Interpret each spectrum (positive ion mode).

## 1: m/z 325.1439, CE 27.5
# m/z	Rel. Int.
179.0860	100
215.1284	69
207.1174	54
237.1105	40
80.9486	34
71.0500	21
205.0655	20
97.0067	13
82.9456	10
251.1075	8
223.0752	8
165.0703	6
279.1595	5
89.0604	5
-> Likely formula C20H20O4 ([M+H]+, ion C20H21O4+). Estimated probability 0.85. The spectrum may be mixed. Retention time: 1.4 min.
Assigned peaks: 71.0500 C4H7O+; 165.0703 C13H9+; 179.0860 C14H11+; 205.0655 C15H9O+; 207.1174 C16H15+; 251.1075 C17H15O2+ (loss of C3H6O2)

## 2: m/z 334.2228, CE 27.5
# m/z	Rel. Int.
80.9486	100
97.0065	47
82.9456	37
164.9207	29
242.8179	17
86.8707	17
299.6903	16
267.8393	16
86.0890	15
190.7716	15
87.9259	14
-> Ion formula C16H32NO6+; adduct and structure open. This ion alone may not settle the call. Much of the strong signal is not assigned to this ion. Retention time: 1.4 min.

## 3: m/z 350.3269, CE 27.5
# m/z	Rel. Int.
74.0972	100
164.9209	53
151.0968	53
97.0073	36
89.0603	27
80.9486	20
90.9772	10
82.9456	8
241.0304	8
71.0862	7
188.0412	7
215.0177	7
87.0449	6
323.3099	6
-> Ion formula probably C19H44NO4+. Estimated probability 0.79. The spectrum may be mixed. Retention time: 1.4 min.
Assigned peaks: 71.0862 C5H11+; 87.0449 C4H7O2+; 151.0968 C6H15O4+

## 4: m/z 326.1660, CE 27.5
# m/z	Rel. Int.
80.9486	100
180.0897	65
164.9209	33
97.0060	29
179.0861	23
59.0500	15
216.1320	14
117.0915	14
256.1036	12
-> Ion formula C15H26NaO6+; adduct and structure open. The selected precursor is its M+1 isotope peak. The spectrum may be mixed. Retention time: 1.4 min.

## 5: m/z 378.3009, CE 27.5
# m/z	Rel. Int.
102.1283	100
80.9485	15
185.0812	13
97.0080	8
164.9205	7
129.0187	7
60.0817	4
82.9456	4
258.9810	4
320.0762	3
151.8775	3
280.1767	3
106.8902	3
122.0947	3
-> Low-mass fragments fit 129.0187 C5H5O4+, 102.1283 C6H16N+. Ranked ion formulas (unconfirmed): C23H40NO3+ (23% of fragment height). Retention time: 1.5 min.

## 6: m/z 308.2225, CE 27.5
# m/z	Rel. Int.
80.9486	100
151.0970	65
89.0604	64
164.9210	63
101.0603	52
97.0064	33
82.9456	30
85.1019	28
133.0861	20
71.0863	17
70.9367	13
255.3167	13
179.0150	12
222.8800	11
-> Ion formula probably C18H30NO3+. This ion alone may not settle the call. Much of the strong signal is not assigned to this ion. The spectrum may be mixed. Retention time: 1.5 min.

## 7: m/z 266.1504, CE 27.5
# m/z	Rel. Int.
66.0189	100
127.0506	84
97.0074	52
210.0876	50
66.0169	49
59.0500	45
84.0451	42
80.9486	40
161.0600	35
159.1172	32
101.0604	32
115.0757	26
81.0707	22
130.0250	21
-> Neutral losses: C4H8 to 210.0876. Low-mass fragments fit 159.1172 C12H15+, 127.0506 C5H7N2O2+, 115.0757 C6H11O2+, 101.0604 C5H9O2+, 84.0451 C4H6NO+, 81.0707 C6H9+. Possible markers: 84.0451 (glutamate or glutamine fragment). The spectrum may be mixed. Retention time: 1.5 min.

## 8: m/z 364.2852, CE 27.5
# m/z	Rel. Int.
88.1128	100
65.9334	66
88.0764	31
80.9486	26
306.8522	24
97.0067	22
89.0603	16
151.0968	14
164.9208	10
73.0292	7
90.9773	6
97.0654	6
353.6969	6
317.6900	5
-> Ion formula C22H38NO3+; adduct and structure open. The spectrum may be mixed. Retention time: 1.5 min.

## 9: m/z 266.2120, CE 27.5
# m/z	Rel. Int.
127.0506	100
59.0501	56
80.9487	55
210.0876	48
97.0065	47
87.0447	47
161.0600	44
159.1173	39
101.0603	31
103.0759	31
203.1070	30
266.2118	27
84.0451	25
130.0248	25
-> Low-mass fragments fit 103.0759 C5H11O2+, 101.0603 C5H9O2+, 87.0447 C4H7O2+, 84.0451 C4H6NO+. Possible markers: 84.0451 (glutamate or glutamine fragment). The spectrum may be mixed. Retention time: 1.5 min.

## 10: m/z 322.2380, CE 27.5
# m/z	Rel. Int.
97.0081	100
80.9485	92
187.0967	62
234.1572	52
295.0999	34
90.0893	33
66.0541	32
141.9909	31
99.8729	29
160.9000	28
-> Ion formula probably C19H32NO3+. Much of the strong signal is not assigned to this ion. Retention time: 1.5 min.

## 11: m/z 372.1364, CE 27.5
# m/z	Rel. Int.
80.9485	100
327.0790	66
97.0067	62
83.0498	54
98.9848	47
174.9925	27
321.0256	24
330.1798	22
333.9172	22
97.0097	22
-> Neutral losses: C2H7N to 327.0790. Low-mass fragments fit 83.0498 C5H7O+. The spectrum may be mixed. Retention time: 1.5 min.

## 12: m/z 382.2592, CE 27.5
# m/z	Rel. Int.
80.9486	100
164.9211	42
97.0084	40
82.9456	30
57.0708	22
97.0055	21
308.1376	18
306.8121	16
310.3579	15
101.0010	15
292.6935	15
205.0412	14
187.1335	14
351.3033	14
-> Ion formula probably C21H36NO5+. This scan alone may not settle the call. Much of the strong signal is not assigned to this ion. Retention time: 1.5 min.

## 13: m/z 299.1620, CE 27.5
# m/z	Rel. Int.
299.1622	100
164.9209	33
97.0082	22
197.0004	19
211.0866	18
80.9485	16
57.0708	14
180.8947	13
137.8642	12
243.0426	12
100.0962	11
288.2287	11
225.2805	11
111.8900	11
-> Ion formula C17H24NaO3+; adduct and structure open. This ion alone may not settle the call. Retention time: 1.5 min.

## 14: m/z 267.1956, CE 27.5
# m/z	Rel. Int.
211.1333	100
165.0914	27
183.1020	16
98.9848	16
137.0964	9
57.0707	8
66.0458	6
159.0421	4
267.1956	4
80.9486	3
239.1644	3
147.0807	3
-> Likely formula C16H26O3 ([M+H]+, ion C16H27O3+). Estimated probability 0.86. The spectrum may be mixed. Retention time: 1.5 min.
Assigned peaks: 57.0707 C4H9+; 137.0964 C9H13O+; 165.0914 C10H13O2+; 183.1020 C10H15O3+ (loss of C6H12); 211.1333 C12H19O3+ (loss of C4H8); 267.1956 precursor

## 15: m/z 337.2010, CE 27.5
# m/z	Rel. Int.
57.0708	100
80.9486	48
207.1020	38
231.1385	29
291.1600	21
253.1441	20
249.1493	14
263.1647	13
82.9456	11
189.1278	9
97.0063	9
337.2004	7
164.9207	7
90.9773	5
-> Ion formula probably C19H29O5+. Estimated probability 0.64. The spectrum may be mixed. Retention time: 1.5 min.
Assigned peaks: 57.0708 C4H9+; 189.1278 C13H17O+; 207.1020 C12H15O3+; 231.1385 C15H19O2+; 249.1493 C15H21O3+ (loss of C4H8O2); 253.1441 C14H21O4+ (loss of C5H8O); 263.1647 C16H23O3+ (loss of C3H6O2); 291.1600 C17H23O4+ (loss of C2H6O); 337.2004 precursor

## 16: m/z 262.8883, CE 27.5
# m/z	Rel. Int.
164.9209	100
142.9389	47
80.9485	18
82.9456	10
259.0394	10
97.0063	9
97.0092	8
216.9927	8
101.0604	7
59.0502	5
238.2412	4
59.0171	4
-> Reads as inorganic or metal-containing ion. Estimated probability 0.80. Retention time: 1.5 min.

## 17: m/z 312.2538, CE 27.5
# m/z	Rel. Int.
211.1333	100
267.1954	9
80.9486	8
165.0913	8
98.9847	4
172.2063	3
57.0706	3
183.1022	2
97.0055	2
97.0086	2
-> Likely formula C18H30O3 ([M+NH4]+, ion C18H34NO3+). Estimated probability 0.73. Retention time: 1.5 min.
Assigned peaks: 165.0913 C10H13O2+; 211.1333 C12H19O3+

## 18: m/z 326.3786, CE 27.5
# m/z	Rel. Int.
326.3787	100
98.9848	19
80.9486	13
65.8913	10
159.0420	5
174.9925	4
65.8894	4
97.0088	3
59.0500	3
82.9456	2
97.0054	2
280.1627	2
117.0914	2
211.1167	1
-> Low-mass fragments fit 117.0914 C6H13O2+. Retention time: 1.5 min.

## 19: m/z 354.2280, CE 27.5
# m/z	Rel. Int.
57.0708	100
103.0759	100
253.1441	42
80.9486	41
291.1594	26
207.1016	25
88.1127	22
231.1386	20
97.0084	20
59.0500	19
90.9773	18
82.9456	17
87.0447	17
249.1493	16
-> Ion formula probably C19H32NO5+. Estimated probability 0.82. Retention time: 1.6 min.
Assigned peaks: 57.0708 C4H9+; 59.0500 C3H7O+; 87.0447 C4H7O2+; 103.0759 C5H11O2+; 207.1016 C12H15O3+; 249.1493 C15H21O3+; 253.1441 C14H21O4+; 291.1594 C17H23O4+ (loss of C2H9NO)

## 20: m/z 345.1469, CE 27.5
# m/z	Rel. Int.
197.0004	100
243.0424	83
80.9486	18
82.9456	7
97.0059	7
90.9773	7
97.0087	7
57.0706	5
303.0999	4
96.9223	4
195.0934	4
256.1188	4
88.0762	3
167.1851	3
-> Ion formula probably C18H26KO4+. This ion alone may not settle the call. Much of the strong signal is not assigned to this ion. Retention time: 1.6 min.

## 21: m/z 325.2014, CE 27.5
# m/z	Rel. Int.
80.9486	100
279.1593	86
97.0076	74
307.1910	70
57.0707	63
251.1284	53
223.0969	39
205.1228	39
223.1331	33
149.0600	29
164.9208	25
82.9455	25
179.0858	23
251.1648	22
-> Neutral losses: H2O to 307.1910, C2H6O to 279.1593. The spectrum may be mixed. Retention time: 1.6 min.

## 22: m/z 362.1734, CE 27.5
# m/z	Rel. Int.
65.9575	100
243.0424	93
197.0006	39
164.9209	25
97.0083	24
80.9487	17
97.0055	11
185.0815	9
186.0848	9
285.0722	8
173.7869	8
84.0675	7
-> Ion formula C18H29KNO4+; adduct and structure open. This ion alone may not settle the call. Much of the strong signal is not assigned to this ion. Retention time: 1.6 min.

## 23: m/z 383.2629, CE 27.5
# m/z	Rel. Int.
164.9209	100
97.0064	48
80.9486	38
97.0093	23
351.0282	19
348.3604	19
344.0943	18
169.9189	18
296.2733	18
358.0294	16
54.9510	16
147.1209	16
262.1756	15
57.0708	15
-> Ion formula probably C21H36NO5+. The selected precursor is its M+1 isotope peak. Retention time: 1.6 min.

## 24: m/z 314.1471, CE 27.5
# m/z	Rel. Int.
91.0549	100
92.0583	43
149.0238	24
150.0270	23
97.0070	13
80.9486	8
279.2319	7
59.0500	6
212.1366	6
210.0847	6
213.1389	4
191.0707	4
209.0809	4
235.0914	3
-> Likely Benzyl butyl phthalate, CCCCOC(=O)c1ccccc1C(=O)OCc1ccccc1 or a close isomer (C19H20O4, [M+H]+). Class: Benzene and substituted derivatives. The selected precursor is its M+1 isotope peak. Estimated probability 0.77. The spectrum may be mixed. Retention time: 1.6 min.

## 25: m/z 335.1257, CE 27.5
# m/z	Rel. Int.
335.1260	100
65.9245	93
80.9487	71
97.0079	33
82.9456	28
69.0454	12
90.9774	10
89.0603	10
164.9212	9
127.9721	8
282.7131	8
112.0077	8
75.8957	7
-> Ion formula probably C19H20NaO4+. This ion alone may not settle the call. Much of the strong signal is not assigned to this ion. Retention time: 1.6 min.

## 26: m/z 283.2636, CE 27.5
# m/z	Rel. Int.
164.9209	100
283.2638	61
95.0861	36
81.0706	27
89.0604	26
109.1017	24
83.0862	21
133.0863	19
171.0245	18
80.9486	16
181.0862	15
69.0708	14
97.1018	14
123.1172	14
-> Likely formula C18H34O2 ([M+H]+, ion C18H35O2+). The spectrum may be mixed. Retention time: 1.6 min.

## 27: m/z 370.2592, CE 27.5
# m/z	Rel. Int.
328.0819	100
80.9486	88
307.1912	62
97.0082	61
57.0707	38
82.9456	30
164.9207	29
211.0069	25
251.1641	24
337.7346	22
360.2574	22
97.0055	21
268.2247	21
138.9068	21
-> Ion formula probably C20H36NO5+. Much of the strong signal is not assigned to this ion. Retention time: 1.6 min.

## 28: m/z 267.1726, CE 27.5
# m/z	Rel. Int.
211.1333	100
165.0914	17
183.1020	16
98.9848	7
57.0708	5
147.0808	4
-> Ion formula C12H28O4P+; adduct and structure open. This scan alone may not settle the call. Much of the strong signal is not assigned to this ion. The spectrum may be mixed. Retention time: 1.7 min.

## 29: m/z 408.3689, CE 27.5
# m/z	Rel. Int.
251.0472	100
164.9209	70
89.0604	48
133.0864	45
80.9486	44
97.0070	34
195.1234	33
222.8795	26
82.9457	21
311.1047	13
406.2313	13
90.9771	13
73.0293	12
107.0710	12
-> Ion formula probably C22H50NO5+. This spectrum alone may not be enough to confirm it. Much of the strong signal is not assigned to this ion. The spectrum may be mixed. Retention time: 1.7 min.

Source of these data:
Organism: Homo sapiens
Acquired on: Thermo Q Exactive Orbitrap
Study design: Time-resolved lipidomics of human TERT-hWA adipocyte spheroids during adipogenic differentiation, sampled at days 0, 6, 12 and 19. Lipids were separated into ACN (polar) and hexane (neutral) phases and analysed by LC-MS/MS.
Extract: hexane phase
Strain: TERT-hWA
Material: Adipocyte spheroids
Treatment: adipogenic differentiation cocktail
Time: day 19
Method: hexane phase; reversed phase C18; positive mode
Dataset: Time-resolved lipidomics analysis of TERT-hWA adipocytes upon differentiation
